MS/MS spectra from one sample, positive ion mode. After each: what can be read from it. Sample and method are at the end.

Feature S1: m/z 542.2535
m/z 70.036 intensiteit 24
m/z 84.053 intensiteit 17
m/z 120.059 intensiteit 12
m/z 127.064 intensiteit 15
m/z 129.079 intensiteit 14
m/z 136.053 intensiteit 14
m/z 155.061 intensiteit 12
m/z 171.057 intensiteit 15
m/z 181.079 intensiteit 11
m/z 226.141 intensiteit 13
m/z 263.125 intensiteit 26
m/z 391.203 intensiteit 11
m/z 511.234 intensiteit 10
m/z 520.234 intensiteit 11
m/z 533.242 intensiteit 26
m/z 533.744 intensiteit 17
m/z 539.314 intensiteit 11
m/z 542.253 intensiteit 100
Fragments with one fitting formula: 155.061 C10H7N2+. Retention time: 4.3 min.

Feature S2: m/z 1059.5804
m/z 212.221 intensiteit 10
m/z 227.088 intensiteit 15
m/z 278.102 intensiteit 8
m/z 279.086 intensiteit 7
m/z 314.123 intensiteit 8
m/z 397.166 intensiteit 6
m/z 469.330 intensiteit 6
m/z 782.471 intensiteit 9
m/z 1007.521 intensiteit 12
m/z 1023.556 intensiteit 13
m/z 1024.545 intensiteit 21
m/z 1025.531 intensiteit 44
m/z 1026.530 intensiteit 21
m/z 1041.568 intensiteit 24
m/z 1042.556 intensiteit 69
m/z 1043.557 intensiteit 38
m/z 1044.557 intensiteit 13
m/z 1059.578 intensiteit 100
Neutral losses: H2O to 1041.568, 2 H2O to 1023.556. Retention time: 4.4 min.

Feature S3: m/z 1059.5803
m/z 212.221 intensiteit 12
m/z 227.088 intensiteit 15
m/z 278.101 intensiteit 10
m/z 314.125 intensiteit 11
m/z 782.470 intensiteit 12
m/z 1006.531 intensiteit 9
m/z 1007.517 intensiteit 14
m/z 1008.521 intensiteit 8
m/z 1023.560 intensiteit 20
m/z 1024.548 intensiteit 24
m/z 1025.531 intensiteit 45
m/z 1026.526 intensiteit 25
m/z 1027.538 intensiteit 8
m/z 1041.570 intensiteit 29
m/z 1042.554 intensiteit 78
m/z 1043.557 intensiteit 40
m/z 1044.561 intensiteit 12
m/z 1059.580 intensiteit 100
Neutral losses: NH3 to 1042.554, H2O to 1041.570. Retention time: 4.4 min.

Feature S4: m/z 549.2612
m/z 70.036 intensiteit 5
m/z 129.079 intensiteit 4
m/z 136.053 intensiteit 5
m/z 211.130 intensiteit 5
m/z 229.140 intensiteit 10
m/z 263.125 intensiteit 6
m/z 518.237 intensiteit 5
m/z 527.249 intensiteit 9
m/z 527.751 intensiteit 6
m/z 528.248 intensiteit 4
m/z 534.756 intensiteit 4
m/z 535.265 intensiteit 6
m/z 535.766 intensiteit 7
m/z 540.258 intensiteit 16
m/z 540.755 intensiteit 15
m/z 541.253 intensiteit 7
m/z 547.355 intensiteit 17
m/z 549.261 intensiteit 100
Not annotated. Retention time: 4.4 min.

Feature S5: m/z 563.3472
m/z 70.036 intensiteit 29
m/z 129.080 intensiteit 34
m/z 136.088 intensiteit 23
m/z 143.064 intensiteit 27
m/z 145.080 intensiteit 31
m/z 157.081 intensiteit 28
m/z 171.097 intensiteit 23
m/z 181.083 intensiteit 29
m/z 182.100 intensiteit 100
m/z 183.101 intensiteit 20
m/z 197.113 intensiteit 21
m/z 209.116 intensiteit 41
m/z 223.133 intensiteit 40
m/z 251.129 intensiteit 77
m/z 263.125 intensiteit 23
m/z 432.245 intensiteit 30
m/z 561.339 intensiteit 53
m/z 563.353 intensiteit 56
Unknown. Retention time: 4.5 min.

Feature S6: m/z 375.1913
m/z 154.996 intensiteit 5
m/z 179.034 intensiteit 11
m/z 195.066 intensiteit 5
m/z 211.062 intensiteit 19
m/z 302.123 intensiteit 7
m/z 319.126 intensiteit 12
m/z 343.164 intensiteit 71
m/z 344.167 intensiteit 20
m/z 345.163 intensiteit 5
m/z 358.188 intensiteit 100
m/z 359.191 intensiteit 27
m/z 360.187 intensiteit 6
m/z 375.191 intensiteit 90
Ion formula probably C20H27N2O5+. Another ion of the same compound would help confirm this. Retention time: 4.6 min.

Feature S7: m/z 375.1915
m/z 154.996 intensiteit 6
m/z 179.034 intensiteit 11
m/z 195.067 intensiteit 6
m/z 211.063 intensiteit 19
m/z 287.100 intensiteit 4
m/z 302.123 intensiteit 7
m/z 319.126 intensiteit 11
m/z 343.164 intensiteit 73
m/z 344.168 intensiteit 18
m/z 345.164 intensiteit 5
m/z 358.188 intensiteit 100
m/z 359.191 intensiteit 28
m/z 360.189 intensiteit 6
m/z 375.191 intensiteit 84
Ion formula probably C20H27N2O5+. Another ion of the same compound would help confirm this. Confidence 0.51. Retention time: 4.6 min.
Peak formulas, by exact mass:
- 179.034 C9H7O4+
- 211.063 C13H9NO2+•
- 343.164 C19H23N2O4+ (loss of CH4O)
- 358.188 C20H26N2O4+•
- 375.191 precursor

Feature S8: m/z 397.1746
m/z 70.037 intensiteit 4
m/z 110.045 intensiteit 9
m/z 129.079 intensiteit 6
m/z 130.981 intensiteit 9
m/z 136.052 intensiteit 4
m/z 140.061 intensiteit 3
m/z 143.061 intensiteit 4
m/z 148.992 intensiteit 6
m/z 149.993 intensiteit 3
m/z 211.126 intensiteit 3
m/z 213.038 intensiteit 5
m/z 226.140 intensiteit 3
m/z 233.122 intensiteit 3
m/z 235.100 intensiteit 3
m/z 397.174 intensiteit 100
Ion formula probably C20H26N2NaO5+. This scan alone may not settle the call. Retention time: 4.6 min.

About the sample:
Organism or sample type: Staphylococcus sp.
Mass spectrometer: impact HD
Run details: material: culture extract of skin isolate; medium: TSB; setting: human skin isolate; extract: SPE HLB, 100% MeOH elution
Project: Human Skin Microbiome Isolates
Accession: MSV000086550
